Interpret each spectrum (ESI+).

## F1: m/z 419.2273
115.0756[100] <C6H11O2+>
129.0184[46] <C5H5O4+>
139.0026[12]
157.0132[25] <C6H5O5+>
185.0810[17] <C9H13O4+>
Annotation: [M+H]+ of C20H34O9; a weak lead is CCCCOC(=O)COC(=O)CC(O)(CC(=O)OCCCC)C(=O)OCCCC or something close to it. Likely class: Carboxylic acids and derivatives. Estimated probability 0.51. tR 9.9 min.

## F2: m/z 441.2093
81.0707[8] <C6H9+>
93.0706[11] <C7H9+>
95.0860[10] <C7H11+>
105.0705[12] <C8H9+>
107.0862[11] <C8H11+>
109.0653[8] <C7H9O+>
119.0860[8] <C9H11+>
121.1017[12] <C9H13+>
133.1018[12] <C10H13+>
145.1015[9] <C11H13+>
159.1176[10] <C12H15+>
161.0967[10] <C11H13O+>
381.1854[35]
441.2130[100] <C20H34NaO9+ precursor>
Annotation: C20H34NaO9+; most likely C20H34O9 as [M+Na]+. No structure assigned. A better scan would help confirm this. Estimated probability 0.90. tR 10.1 min.

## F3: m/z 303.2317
81.0705[69] <C6H9+>
93.0704[61] <C7H9+>
95.0859[62] <C7H11+>
107.0860[68] <C8H11+ (loss of C12H20O2)>
133.1015[63] <C10H13+ (loss of C10H18O2)>
171.1168[58] <C13H15+ (loss of C7H16O2)>
183.1169[55]
229.1228[72]
243.1382[96]
243.1744[82] <C17H23O+ (loss of C3H8O)>
271.1695[74]
272.1935[100]
285.1853[83]
303.2323[65] <C20H31O2+ precursor>
Annotation: Ion formula C20H31O2+; adduct and structure open. Estimated probability 1.00. tR 10.2 min.

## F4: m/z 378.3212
81.0706[12] <C6H9+>
95.0863[16] <C7H11+>
107.0859[9] <C8H11+>
109.1015[13] <C8H13+>
133.1015[9] <C10H13+>
145.1223[100] <C8H17O2+>
173.1326[8] <C13H17+>
211.2059[24]
269.1539[8]
283.1694[10]
301.1795[11]
329.1756[12]
343.1902[9]
361.2009[9]
Annotation: C20H44NO5+; most likely C20H40O5 as [M+NH4]+. No structure assigned. Estimated probability 0.85. tR 10.3 min.

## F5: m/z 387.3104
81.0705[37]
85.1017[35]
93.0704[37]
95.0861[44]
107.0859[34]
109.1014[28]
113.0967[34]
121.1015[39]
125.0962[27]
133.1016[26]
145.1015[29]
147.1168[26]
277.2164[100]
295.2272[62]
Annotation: Small ions: 147.1168 C11H15+, 145.1015 C11H13+, 133.1016 C10H13+, 121.1015 C9H13+, 113.0967 C7H13O+, 109.1014 C8H13+, 107.0859 C8H11+, 95.0861 C7H11+, 93.0704 C7H9+, 85.1017 C6H13+, 81.0705 C6H9+. Formula candidates: C22H43O5+ (76% of fragment height). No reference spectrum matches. tR 10.5 min.

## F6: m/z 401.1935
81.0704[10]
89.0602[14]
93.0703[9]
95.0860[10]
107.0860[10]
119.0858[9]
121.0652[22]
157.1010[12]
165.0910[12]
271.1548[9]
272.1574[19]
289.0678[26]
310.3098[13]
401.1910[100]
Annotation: Small ions: 157.1010 C12H13+, 121.0652 C8H9O+, 119.0858 C9H11+, 107.0860 C8H11+, 95.0860 C7H11+, 93.0703 C7H9+, 89.0602 C4H9O2+, 81.0704 C6H9+. Commonly read as 89.0602 (polyethylene glycol unit), though other structures fit. No confident formula. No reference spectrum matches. tR 10.5 min.

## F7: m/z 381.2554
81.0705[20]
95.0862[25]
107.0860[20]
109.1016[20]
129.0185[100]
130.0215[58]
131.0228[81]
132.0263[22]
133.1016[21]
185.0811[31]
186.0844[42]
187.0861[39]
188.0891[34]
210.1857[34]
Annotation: Small ions: 133.1016 C10H13+, 109.1016 C8H13+, 107.0860 C8H11+, 95.0862 C7H11+, 81.0705 C6H9+. No confident formula. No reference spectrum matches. tR 10.5 min.

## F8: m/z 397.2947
81.0705[25] <C6H9+>
89.0602[65]
93.0705[30] <C7H9+>
95.0860[25] <C7H11+>
109.1016[22] <C8H13+>
113.0059[60]
119.0860[19] <C9H11+>
121.0649[100] <C8H9O+>
121.1015[21] <C9H13+>
133.0859[26]
147.0806[17] <C10H11O+>
157.1013[17] <C12H13+>
165.0912[52] <C10H13O2+>
271.1528[37]
Annotation: C23H41O5+; most likely C23H40O5 as [M+H]+. No structure assigned. Estimated probability 0.70. tR 10.7 min.

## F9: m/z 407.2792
81.0704[8] <C6H9+>
93.0704[6] <C7H9+>
95.0861[10] <C7H11+>
109.1017[9] <C8H13+>
111.1171[8] <C8H15+>
115.0759[9] <C6H11O2+>
123.0801[6] <C8H11O+>
123.1170[6] <C9H15+>
131.0858[6] <C10H11+>
133.1015[6] <C10H13+>
145.1010[6] <C11H13+>
149.0235[100] <C8H5O3+>
167.0342[9] <C8H7O4+>
175.0759[8] <C11H11O2+>
Annotation: C24H39O5+; most likely C24H38O5 as [M+H]+. No structure assigned. Estimated probability 0.90. tR 10.9 min.

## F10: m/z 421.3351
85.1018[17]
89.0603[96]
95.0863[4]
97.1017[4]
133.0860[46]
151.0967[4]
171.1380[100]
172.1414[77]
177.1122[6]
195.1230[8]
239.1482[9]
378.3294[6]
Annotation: Tentative composition C22H46NO6+. What was isolated is the M+1 isotope of that ion. Estimated probability 0.62. tR 11.1 min.

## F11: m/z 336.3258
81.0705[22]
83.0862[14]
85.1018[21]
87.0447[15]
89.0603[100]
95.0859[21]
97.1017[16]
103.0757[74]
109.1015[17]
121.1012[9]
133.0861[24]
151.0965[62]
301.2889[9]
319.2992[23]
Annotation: Tentative composition C22H42NO+. A better scan would help confirm this. Some main peaks are unassigned, so the spectrum may be mixed. tR 11.3 min.

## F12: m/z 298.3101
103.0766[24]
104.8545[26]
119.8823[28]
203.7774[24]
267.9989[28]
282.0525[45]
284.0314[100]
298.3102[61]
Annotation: Tentative composition C19H40NO+. Some main peaks are unassigned, so the spectrum may be mixed. tR 11.4 min.

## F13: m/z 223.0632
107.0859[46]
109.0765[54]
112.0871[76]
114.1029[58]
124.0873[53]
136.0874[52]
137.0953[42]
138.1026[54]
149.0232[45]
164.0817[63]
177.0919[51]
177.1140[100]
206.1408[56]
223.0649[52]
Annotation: Small ions: 164.0817 C8H10N3O+, 124.0873 C6H10N3+, 109.0765 C6H9N2+, 107.0859 C8H11+. No confident formula. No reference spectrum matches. tR 11.5 min.

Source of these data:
Source given for the study: environmental samples
MS platform: Q Exactive
Preparation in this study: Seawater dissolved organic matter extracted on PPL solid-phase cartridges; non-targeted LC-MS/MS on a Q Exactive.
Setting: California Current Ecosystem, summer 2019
Extract: PPL solid-phase extraction
Material: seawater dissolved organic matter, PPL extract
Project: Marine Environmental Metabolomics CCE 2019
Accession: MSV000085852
